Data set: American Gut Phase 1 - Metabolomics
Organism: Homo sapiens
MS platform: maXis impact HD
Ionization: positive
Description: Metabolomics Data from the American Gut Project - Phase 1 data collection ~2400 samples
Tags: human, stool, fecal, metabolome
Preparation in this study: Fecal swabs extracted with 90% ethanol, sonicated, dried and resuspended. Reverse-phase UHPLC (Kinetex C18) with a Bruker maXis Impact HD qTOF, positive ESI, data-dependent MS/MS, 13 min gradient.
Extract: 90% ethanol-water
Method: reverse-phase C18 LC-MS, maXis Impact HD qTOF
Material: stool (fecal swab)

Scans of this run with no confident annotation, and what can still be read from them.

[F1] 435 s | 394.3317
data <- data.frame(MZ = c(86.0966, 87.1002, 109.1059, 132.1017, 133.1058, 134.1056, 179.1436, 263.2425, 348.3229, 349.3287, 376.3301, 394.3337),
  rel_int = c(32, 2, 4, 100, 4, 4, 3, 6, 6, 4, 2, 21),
  assignment = c("C5H12N+", NA, NA, "C6H14NO2+", NA, NA, NA, NA, NA, NA, NA, "C24H44NO3+ precursor"))
Likely the lipid FA 18:2 amide of leucine (C24H43NO3, [M+H]+). This scan alone may not settle the call.

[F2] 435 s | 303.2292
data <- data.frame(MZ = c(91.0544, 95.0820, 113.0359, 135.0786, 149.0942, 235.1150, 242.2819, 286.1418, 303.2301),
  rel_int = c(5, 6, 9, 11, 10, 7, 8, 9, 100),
  assignment = c("C7H7+", NA, NA, "C7H12NaO+ (loss of C11H20O)", "C8H14NaO+ (loss of C10H18O)", NA, NA, NA, "C18H32NaO2+ precursor"))
Ion C18H32NaO2+, likely [M+Na]+ of C18H32O2; structure open.

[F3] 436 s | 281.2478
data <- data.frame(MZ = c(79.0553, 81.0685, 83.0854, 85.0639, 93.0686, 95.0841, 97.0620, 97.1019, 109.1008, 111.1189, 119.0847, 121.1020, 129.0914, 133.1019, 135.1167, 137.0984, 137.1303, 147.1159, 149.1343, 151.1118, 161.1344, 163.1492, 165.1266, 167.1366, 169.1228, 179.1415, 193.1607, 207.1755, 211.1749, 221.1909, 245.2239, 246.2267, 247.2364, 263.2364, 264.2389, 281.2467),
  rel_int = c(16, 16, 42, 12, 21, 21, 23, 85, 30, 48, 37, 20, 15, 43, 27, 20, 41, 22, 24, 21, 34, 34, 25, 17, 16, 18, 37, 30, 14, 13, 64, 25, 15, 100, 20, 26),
  assignment = c(NA, NA, "C6H11+ (loss of C12H22O2)", "C5H9O+ (loss of C13H24O)", NA, NA, NA, "C7H13+ (loss of C11H20O2)", "C8H13+ (loss of C10H20O2)", NA, "C9H11+ (loss of C9H22O2)", "C9H13+ (loss of C9H20O2)", "C7H13O2+ (loss of C11H20)", NA, "C10H15+ (loss of C8H18O2)", NA, NA, "C11H15+ (loss of C7H18O2)", NA, "C10H15O+ (loss of C8H18O)", NA, NA, "C11H17O+ (loss of C7H16O)", NA, "C10H17O2+ (loss of C8H16)", NA, NA, "C14H23O+ (loss of C4H10O)", NA, "C15H25O+ (loss of C3H8O)", NA, NA, NA, "C18H31O+ (loss of H2O)", NA, "C18H33O2+ precursor"))
Ion C18H33O2+, likely [M+H]+ of C18H32O2; structure open.

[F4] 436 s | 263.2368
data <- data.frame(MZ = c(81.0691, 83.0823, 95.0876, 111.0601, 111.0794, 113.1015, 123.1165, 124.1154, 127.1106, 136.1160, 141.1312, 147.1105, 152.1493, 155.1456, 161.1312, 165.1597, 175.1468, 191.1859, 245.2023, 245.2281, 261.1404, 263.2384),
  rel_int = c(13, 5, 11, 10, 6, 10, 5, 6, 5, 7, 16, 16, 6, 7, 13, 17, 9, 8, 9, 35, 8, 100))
The ion is C18H31O+.

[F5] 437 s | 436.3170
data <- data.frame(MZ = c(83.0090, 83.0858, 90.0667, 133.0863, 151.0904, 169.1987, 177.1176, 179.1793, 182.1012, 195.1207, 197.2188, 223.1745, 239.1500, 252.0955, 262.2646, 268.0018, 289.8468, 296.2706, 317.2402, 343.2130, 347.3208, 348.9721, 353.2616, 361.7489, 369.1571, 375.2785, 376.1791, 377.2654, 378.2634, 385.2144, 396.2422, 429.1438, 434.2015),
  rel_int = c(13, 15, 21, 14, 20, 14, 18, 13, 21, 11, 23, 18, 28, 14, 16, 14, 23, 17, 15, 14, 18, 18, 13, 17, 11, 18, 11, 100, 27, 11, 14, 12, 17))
Ion formula probably C24H42N3O4+.

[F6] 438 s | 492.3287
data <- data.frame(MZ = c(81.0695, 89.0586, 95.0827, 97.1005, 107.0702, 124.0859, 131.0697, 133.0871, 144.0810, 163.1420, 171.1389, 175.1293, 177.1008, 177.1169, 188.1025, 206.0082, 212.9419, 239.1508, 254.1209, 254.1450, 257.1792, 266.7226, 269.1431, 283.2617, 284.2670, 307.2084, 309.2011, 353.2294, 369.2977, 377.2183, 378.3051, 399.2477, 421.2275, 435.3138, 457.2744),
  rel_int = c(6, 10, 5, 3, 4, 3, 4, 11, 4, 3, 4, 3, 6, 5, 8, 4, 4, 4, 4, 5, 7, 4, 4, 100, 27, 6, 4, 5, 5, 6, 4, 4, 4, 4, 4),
  assignment = c("C6H9+", NA, NA, NA, NA, NA, "C6H11O3+", NA, "C10H10N+", NA, "C10H19O2+", NA, NA, NA, NA, NA, NA, NA, NA, NA, NA, NA, NA, "C18H35O2+", NA, NA, NA, NA, "C22H41O4+ (loss of C6H5NO2)", NA, NA, NA, NA, NA, NA))
Ion formula probably C28H46NO6+. This scan alone may not settle the call.

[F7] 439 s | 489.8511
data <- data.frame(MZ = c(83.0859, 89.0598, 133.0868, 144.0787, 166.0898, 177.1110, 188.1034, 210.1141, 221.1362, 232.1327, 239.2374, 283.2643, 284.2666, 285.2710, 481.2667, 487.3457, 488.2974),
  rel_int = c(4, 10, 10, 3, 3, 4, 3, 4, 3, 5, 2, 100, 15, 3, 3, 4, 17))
Small ions: 89.0598 C4H9O2+.

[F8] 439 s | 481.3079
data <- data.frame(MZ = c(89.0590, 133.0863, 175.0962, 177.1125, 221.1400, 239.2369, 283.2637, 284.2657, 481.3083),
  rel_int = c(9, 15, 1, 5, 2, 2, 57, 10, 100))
Small ions: 89.0590 C4H9O2+.
